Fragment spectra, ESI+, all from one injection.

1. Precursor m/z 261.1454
84.0438:55[C4H6NO+] 84.0815:29[C5H10N+] 86.0961:51[C5H12N+] 87.0924:7[C4H11N2+] 102.0559:32[C4H8NO2+] 102.0872:7 110.0710:18 113.0811:6 116.0698:13[C5H10NO2+] 120.0831:12 128.1090:6 129.0686:8 132.1015:90[C6H14NO2+] 157.1300:11 197.1286:90[C10H17N2O2+] 205.0855:13 206.1056:9 227.1162:8 243.1324:100[C11H19N2O4+] 244.1356:19 244.1538:18 261.1482:9
Assignment: [M+H]+ of C11H20N2O5; a weak lead is Glu-Leu, CC(C)CC(NC(=O)C(N)CCC(=O)O)C(=O)O or something close to it. (p = 0.52). Eluted at 0.7 min.
Candidates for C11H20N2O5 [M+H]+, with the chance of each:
- Glu-Leu, CC(C)CC(NC(=O)C(N)CCC(=O)O)C(=O)O (0.52)
- glutamylisoleucine, CCC(C)C(NC(=O)C(N)CCC(=O)O)C(=O)O (0.06)
- not listed (0.42)

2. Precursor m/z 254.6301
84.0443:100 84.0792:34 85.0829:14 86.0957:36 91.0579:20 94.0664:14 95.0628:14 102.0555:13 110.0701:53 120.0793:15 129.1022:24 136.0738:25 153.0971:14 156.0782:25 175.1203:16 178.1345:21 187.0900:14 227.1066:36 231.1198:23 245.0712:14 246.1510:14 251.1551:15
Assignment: No confident match or formula. Eluted at 0.7 min.

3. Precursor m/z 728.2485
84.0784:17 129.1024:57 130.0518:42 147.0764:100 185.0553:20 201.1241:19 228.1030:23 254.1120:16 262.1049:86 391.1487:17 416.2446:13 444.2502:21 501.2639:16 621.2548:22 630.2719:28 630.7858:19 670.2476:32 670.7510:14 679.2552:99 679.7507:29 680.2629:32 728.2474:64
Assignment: Losses from the precursor: H3PO4 to 630.2719. Eluted at 0.7 min.

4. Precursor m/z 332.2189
86.0595:13[C4H8NO+] 86.0967:100[C5H12N+] 102.0562:13[C4H8NO2+] 115.0527:12 120.0658:27 129.1048:18 130.0468:11 157.0762:13[C10H9N2+] 159.0972:14 171.1095:11 185.0691:12[C8H11NO4+•] 185.1658:61[C10H21N2O+] 186.1680:18 199.1805:61[C11H23N2O+] 213.1605:32[C11H21N2O2+] 214.1630:17 215.1408:12[C10H19N2O3+] 219.1329:17[C9H19N2O4+] 227.1805:12 233.1478:36 313.1644:17 320.1390:13
Assignment: Tentative composition C15H30N3O5+. (p = 0.57). Eluted at 0.8 min.
Candidates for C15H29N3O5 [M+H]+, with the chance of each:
- Ile-Leu-Ser, CCC(C)C(N)C(=O)NC(CC(C)C)C(=O)NC(CO)C(=O)O (0.05)
- Leu-Val-Thr, CC(C)CC(N)C(=O)NC(C(=O)NC(C(=O)O)C(C)O)C(C)C (0.04)
- Leu-Leu-Ser, CC(C)CC(N)C(=O)NC(CC(C)C)C(=O)NC(CO)C(=O)O (0.03)
- not listed (0.88)

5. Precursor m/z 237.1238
84.0851:5 86.0931:4 97.9904:2 101.0783:4 117.0679:4 118.0611:2 120.0468:2 120.0799:100 121.0106:2 121.0822:6 129.1012:3 130.0700:3 149.0578:3 166.0871:98[C9H12NO2+] 167.0895:13 186.9170:3 191.1191:4[C11H15N2O+] 213.0969:2 214.1302:3 220.1458:4 229.1078:4
Assignment: Ion C12H17N2O3+, likely [M+H]+ of C12H16N2O3; structure open. This scan alone may not settle the call. (p = 0.93). Eluted at 0.9 min.
Candidates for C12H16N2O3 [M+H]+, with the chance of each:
- Ala-phe, CC(N)C(=O)NC(Cc1ccccc1)C(=O)O (0.23)
- beta-Ala-Phe, NCCC(=O)NC(Cc1ccccc1)C(=O)O (0.05)
- not listed (0.72)

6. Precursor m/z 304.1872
82.0645:11[C5H8N+] 84.0443:27[C4H6NO+] 86.0958:59[C5H12N+] 87.0974:17 100.0751:12[C5H10NO+] 101.0770:14 112.0867:10[C5H10N3+] 126.1271:10[C8H16N+] 129.1032:20[C6H13N2O+] 141.0675:8 145.1000:56 169.1368:8 173.0918:100[C7H13N2O3+] 173.1154:16 174.0949:13 185.1639:31[C10H21N2O+] 186.1680:8 215.1426:11[C13H17N3+•] 233.1518:26[C13H19N3O+•] 241.1254:11 266.0612:10 286.1741:19
Assignment: Tentative composition C13H26N3O5+. Another ion of the same compound would help confirm this. (p = 0.85). Eluted at 0.9 min.

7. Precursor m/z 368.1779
75.0532:17 84.0816:31[C5H10N+] 86.0586:19 102.0601:26 110.0791:18 120.0805:63 129.1039:37 130.0463:21 136.0770:44[C8H10NO+] 159.1121:100[C7H15N2O2+] 160.1162:25 166.0860:23[C9H12NO2+] 182.0844:27[C12H10N2+•] 187.1086:57 187.1407:17 189.0883:25 223.1577:29[C13H21NO2+•] 279.1062:19[C12H18NNaO5+•] 299.1207:18[C11H20N2NaO6+] 300.1239:17 323.1756:18 354.8491:19
Assignment: Ion C15H27N3NaO6+, likely [M+Na]+ of C15H27N3O6; structure open. Another ion of the same compound would help confirm this. (p = 0.72). Eluted at 1.0 min.

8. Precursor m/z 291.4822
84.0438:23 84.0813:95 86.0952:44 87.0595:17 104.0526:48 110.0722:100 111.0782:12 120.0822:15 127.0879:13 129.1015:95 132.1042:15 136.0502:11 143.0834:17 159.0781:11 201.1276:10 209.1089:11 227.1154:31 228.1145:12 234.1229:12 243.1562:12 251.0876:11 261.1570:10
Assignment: Fragments with one fitting formula: 84.0813 C5H10N+. Eluted at 1.0 min.

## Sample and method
Source given for the study: Homo sapiens
Mass spectrometer: maXis
Extract: SPE, 100% methanol elution
Setting: aerobic
Method: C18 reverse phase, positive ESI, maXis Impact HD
Medium: brain heart infusion broth
Strain: Lactobacillus gasseri SJ-9E-US
Material: culture supernatant
Project: HMP cultures full set
